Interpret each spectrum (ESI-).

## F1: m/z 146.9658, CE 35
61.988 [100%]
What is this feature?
Reads as inorganic or metal-containing ion. A better scan would help confirm this. (p = 0.78). Observed at 7.8 min.

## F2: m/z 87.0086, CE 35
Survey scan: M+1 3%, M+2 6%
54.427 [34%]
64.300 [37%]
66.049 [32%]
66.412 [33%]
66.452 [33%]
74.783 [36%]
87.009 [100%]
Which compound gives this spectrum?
Tentative composition C3H3O3-. A better scan would help confirm this. Much of the strong signal is not assigned to this ion. Observed at 7.8 min.

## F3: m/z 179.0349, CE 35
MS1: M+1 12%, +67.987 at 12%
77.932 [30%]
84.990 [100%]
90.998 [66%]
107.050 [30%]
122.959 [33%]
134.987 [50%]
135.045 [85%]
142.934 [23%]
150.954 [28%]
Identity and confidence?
Ion C9H7O4-, likely [M-H]- of C9H8O4; structure open. Much of the strong signal is not assigned to this ion. Observed at 7.8 min.

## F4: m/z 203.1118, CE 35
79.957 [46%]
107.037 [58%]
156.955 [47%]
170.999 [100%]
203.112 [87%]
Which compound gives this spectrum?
Tentative composition C9H16NO4-. The selected precursor is its M+1 isotope peak. The spectrum may be mixed. Observed at 7.9 min.

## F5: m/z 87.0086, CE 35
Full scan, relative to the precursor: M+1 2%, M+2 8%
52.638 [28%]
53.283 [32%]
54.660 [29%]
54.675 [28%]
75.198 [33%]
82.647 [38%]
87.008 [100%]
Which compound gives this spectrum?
Tentative composition C3H3O3-. A better scan would help confirm this. Much of the strong signal is not assigned to this ion. Observed at 7.9 min.

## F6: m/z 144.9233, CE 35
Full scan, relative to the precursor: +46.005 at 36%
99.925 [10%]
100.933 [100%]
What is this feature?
Reads as inorganic or metal-containing ion. (p = 0.80). Observed at 7.8 min.

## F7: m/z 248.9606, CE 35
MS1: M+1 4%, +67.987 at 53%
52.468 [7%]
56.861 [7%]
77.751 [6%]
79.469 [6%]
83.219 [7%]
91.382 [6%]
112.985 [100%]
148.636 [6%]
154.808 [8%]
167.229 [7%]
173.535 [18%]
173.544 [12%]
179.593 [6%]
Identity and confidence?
Reads as inorganic or metal-containing ion. A better scan would help confirm this. (p = 0.78). Observed at 7.8 min.

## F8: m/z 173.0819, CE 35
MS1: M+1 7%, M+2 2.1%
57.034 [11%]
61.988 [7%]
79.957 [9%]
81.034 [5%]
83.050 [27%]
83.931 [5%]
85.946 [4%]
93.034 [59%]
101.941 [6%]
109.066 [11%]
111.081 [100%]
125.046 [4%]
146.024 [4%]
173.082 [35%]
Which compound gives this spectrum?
Likely Suberic acid, O=C(O)CCCCCCC(=O)O (C8H14O4, [M-H]-). Class: Fatty Acyls. (p = 0.78). Observed at 7.8 min.
Possible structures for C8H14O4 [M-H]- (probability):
- 0.78 Suberic acid, O=C(O)CCCCCCC(=O)O
- 0.22 other
Peak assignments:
- 57.034 C3H5O-
- 81.034 C5H5O- (C3H8O3 lost)
- 83.050 C5H7O- (C3H6O3 lost)
- 93.034 C6H5O- (C2H8O3 lost)
- 109.066 C7H9O- (CH2O2 + H2O lost)
- 111.081 C7H11O- (CH2O3 lost)
- 173.082 C8H13O4- (precursor)

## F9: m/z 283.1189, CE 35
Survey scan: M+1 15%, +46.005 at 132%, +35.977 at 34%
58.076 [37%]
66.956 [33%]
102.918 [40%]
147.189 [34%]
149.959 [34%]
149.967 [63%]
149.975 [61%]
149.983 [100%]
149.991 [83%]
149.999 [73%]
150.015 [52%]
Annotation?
The ion is C14H19O6-. A better scan would help confirm this. Much of the strong signal is not assigned to this ion. Observed at 7.8 min.

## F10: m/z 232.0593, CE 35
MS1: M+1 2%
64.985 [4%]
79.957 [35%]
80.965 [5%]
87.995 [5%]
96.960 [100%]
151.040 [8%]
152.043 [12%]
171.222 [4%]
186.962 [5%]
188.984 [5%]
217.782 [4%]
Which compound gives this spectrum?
Reads as inorganic or metal-containing ion. (p = 0.80). Observed at 7.8 min.

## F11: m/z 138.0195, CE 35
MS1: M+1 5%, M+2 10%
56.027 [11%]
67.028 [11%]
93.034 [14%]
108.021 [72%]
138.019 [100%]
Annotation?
Tentative composition C6H4NO3-. Observed at 7.9 min.

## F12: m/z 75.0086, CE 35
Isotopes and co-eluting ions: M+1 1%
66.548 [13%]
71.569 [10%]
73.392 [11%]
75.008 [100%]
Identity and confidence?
The ion is C2H3O3-. A better scan would help confirm this. Observed at 7.8 min.

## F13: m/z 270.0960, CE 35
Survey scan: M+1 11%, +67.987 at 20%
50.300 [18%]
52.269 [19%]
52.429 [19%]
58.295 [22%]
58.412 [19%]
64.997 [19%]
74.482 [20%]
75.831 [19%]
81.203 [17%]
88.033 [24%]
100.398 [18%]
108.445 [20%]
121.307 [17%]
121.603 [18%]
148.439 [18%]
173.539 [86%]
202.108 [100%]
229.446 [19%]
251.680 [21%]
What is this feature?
The ion is C10H17NNaO6-. This ion alone may not settle the call. Much of the strong signal is not assigned to this ion. Observed at 7.9 min.

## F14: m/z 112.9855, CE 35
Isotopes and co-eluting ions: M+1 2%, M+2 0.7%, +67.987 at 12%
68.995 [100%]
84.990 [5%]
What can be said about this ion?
Likely Trifluoroacetic acid, O=C(O)C(F)(F)F (C2HF3O2, [M-H]-). Class: Carboxylic acids and derivatives. (p = 0.81). Observed at 7.8 min.
Possible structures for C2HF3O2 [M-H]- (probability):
- 0.81 Trifluoroacetic acid, O=C(O)C(F)(F)F
- 0.19 other
Peak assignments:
- 68.995 CF3- (CO2 lost)
- 84.990 CF3O- (CO lost)

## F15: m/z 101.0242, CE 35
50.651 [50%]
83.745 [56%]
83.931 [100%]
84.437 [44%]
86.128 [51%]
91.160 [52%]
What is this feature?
Tentative composition C4H5O3-. Possibly formed in the source. Much of the strong signal is not assigned to this ion. The spectrum may be mixed. Observed at 7.8 min.

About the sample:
Sample origin: Homo sapiens
MS platform: Thermo Fusion Tribrid Orbitrap
Study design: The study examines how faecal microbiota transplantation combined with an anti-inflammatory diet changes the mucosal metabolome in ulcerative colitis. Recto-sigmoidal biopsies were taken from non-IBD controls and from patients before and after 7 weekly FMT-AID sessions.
Treatment: none (non-IBD control)
Clinical group: non-IBD control
Material: colon biopsy
This injection: sample source: Biopsy; factor: Control
Data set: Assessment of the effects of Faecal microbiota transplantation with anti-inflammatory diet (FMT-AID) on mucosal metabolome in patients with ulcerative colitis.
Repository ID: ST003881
